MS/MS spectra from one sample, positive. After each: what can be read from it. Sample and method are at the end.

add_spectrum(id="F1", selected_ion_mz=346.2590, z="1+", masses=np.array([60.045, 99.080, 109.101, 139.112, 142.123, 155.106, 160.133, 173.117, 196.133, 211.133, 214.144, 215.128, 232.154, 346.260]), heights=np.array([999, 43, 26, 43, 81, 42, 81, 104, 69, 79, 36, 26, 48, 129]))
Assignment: Formula candidates: C18H36NO5+ 0.90. The first would be C18H35NO5 as [M+H]+. Under C18H36NO5+: fragment formulas: 232.154 C11H22NO4+, 173.117 C9H17O3+, 160.133 C8H18NO2+, 155.106 C9H15O2+, 142.123 C8H16NO+, 139.112 C9H15O+, 99.080 C6H11O+, 60.045 C2H6NO+. Eluted at 224 s.

add_spectrum(id="F2", selected_ion_mz=445.1854, z="1+", masses=np.array([107.086, 123.044, 139.039, 147.044, 151.039, 153.055, 163.039, 165.055, 247.133, 275.128, 285.075, 293.138, 303.086, 409.164]), heights=np.array([90, 999, 110, 155, 553, 146, 276, 214, 396, 488, 140, 487, 333, 82]), label=["C8H11+", "C7H7O2+", "C7H7O3+", "C9H7O2+", "C8H7O3+", "C8H9O3+", "C9H7O3+", "C9H9O3+", "C15H19O3+", "C16H19O4+", "C16H13O5+", "C16H21O5+", "C16H15O6+", "C24H25O6+ (2 H2O lost)"])
Assignment: Likely formula C24H28O8 ([M+H]+, ion C24H29O8+). Likely class: Flavonoids. (p = 0.70). Eluted at 221 s.

add_spectrum(id="F3", selected_ion_mz=280.1511, z="1+", masses=np.array([81.070, 93.070, 95.086, 99.044, 107.049, 107.086, 109.065, 111.081, 133.065, 135.080, 137.096, 147.080, 187.112, 280.153]), heights=np.array([78, 79, 68, 84, 175, 82, 132, 65, 172, 160, 104, 117, 90, 999]), label=["C6H9+", "C7H9+", "C7H11+", "C5H7O2+", "C7H7O+", "C8H11+", "C7H9O+", "C7H11O+", "C9H9O+", "C9H11O+", "C9H13O+", "C10H11O+", "C13H15O+ (H8NNaO3 lost)", "precursor"])
Assignment: Best ion formula, uncertain: C13H23NNaO4+. This ion alone may not settle the call. (p = 0.76). Eluted at 220 s.

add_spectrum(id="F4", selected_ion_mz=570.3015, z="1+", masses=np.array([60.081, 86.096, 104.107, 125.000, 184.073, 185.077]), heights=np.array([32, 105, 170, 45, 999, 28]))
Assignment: Low-mass fragments fit 104.107 C5H14NO+, 86.096 C5H12N+. Eluted at 222 s.

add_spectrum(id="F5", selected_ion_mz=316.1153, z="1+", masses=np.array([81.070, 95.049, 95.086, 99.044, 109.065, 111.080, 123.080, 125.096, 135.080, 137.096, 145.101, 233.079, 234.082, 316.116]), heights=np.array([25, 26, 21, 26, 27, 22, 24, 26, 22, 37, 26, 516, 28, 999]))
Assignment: Formula candidates: C10H23NO8P+ 0.36. Low-mass fragments fit 137.096 C9H13O+, 109.065 C7H9O+, 99.044 C5H7O2+, 95.049 C6H7O+. Eluted at 222 s.

add_spectrum(id="F6", selected_ion_mz=244.1543, z="1+", masses=np.array([67.054, 73.029, 81.070, 89.060, 95.086, 97.101, 107.086, 109.101, 119.085, 125.096, 137.096, 155.107, 157.101, 189.112]), heights=np.array([259, 312, 177, 177, 529, 531, 229, 253, 251, 568, 295, 999, 194, 345]), label=["C5H7+", "C3H5O2+", "C6H9+", "C4H9O2+", "C7H11+", "C7H13+", "C8H11+", "C8H13+", "C9H11+", "", "C9H13O+", "C9H15O2+ (C3H7NO2 lost)", "", "C9H17O4+ (C3H5N lost)"])
Assignment: Likely formula C12H18O4 ([M+NH4]+, ion C12H22NO4+). (p = 0.90). Eluted at 222 s.

add_spectrum(id="F7", selected_ion_mz=467.2614, z="1+", masses=np.array([95.049, 99.044, 123.042, 125.096, 137.060, 151.074, 165.090, 251.125, 309.168, 325.163, 351.178, 409.220, 449.251, 467.264]), heights=np.array([25, 33, 30, 28, 32, 29, 32, 72, 35, 30, 161, 66, 84, 999]), label=["C6H7O+", "C5H7O2+", "C5H8NaO2+", "", "C8H9O2+", "", "", "C12H20NaO4+", "C15H26NaO5+", "", "C17H28NaO6+", "C20H34NaO7+ (C3H6O lost)", "C23H38NaO7+ (H2O lost)", "precursor"])
Assignment: Likely formula C23H40O8 ([M+Na]+, ion C23H40NaO8+). A better scan would help confirm this. (p = 0.75). Eluted at 218 s.

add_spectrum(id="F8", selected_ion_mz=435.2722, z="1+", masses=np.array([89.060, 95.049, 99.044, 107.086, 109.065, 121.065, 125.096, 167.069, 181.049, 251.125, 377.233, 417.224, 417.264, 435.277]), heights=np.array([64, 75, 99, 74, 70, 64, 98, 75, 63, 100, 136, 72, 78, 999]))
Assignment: Low-mass fragments fit 121.065 C8H9O+, 109.065 C7H9O+, 107.086 C8H11+, 99.044 C5H7O2+, 95.049 C6H7O+, 89.060 C4H9O2+. Eluted at 222 s.

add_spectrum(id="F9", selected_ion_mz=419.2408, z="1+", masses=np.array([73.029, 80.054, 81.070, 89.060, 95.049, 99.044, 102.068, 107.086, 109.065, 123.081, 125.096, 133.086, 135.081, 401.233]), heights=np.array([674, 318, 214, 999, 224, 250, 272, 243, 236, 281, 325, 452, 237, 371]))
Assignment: Formula candidates: C24H35O6+ 0.71; C22H36NaO6+ 0.10. Under C24H35O6+: peaks explained: 401.233 C24H33O5+, 135.081 C9H11O+, 109.065 C7H9O+, 107.086 C8H11+, 99.044 C5H7O2+, 95.049 C6H7O+, 81.070 C6H9+, 73.029 C3H5O2+. Eluted at 223 s.

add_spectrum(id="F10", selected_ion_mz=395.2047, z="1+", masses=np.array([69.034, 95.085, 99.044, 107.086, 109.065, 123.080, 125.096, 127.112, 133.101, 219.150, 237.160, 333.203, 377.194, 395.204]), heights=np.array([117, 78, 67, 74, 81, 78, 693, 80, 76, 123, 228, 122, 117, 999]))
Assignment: Losses from the precursor: H2O to 377.194. Low-mass fragments fit 133.101 C10H13+, 127.112 C8H15O+, 109.065 C7H9O+, 107.086 C8H11+, 99.044 C5H7O2+, 95.085 C7H11+, 69.034 C4H5O+. Eluted at 216 s.

add_spectrum(id="F11", selected_ion_mz=295.1514, z="1+", masses=np.array([81.070, 93.070, 95.086, 99.044, 107.086, 121.101, 125.060, 125.096, 127.075, 127.112, 209.117, 276.196, 277.203, 295.152]), heights=np.array([96, 99, 123, 97, 116, 85, 90, 106, 91, 105, 142, 406, 80, 999]), label=["C6H9+", "C7H9+", "C7H11+", "C5H7O2+", "C8H11+", "C9H13+", "C7H9O2+", "", "C7H11O2+", "C8H15O+", "C12H17O3+ (C2H7NaO2 lost)", "", "", "precursor"])
Assignment: Best ion formula, uncertain: C14H24NaO5+. This spectrum alone may not be enough to confirm it. (p = 0.65). Eluted at 219 s.

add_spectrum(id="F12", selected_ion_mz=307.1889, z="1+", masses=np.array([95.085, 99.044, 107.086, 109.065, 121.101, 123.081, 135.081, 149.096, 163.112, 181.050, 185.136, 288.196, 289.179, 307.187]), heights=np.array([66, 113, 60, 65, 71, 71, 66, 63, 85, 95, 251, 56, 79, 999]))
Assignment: Losses from the precursor: H2O to 289.179. Low-mass fragments fit 163.112 C11H15O+, 149.096 C10H13O+, 135.081 C9H11O+, 121.101 C9H13+, 109.065 C7H9O+, 107.086 C8H11+, 99.044 C5H7O2+, 95.085 C7H11+. Eluted at 217 s.

add_spectrum(id="F13", selected_ion_mz=384.2150, z="1+", masses=np.array([81.070, 86.096, 95.086, 99.044, 101.060, 104.107, 107.049, 123.042, 123.080, 125.096, 167.068, 184.073, 201.149, 267.121]), heights=np.array([61, 211, 71, 172, 63, 999, 71, 443, 83, 67, 112, 996, 72, 135]), label=["C6H9+", "C5H12N+", "C7H11+", "C5H7O2+", "C5H9O2+", "C5H14NO+", "C7H7O+", "", "", "", "", "C5H15NO4P+", "C11H21O3+", ""])
Assignment: Tentatively the lipid LPC 8:0 (C16H34NO7P, [M+H]+). (p = 0.56). Eluted at 221 s.

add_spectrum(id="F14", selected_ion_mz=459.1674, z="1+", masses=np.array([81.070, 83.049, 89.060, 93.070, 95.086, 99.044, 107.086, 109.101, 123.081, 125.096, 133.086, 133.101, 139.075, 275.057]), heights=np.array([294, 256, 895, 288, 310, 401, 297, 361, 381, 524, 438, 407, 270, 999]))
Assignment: Low-mass fragments fit 133.101 C10H13+, 133.086 C6H13O3+, 109.101 C8H13+, 107.086 C8H11+, 99.044 C5H7O2+, 95.086 C7H11+, 93.070 C7H9+, 89.060 C4H9O2+, 83.049 C5H7O+, 81.070 C6H9+. Eluted at 224 s.

add_spectrum(id="F15", selected_ion_mz=258.1697, z="1+", masses=np.array([81.070, 86.060, 88.039, 93.070, 95.086, 104.071, 109.101, 119.086, 137.096, 155.107, 171.117, 198.150, 199.149, 212.201]), heights=np.array([176, 400, 339, 160, 459, 299, 221, 241, 203, 768, 193, 242, 206, 999]), label=["C6H9+", "C4H8NO+", "C3H6NO2+", "C7H9+", "C7H11+", "C4H10NO2+", "C8H13+", "C9H11+", "C9H13O+", "C9H15O2+", "", "C11H20NO2+ (C2H4O2 lost)", "", ""])
Assignment: Likely formula C13H23NO4 ([M+H]+, ion C13H24NO4+). (p = 0.84). Eluted at 221 s.

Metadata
Instrument: Q Exactive
Sample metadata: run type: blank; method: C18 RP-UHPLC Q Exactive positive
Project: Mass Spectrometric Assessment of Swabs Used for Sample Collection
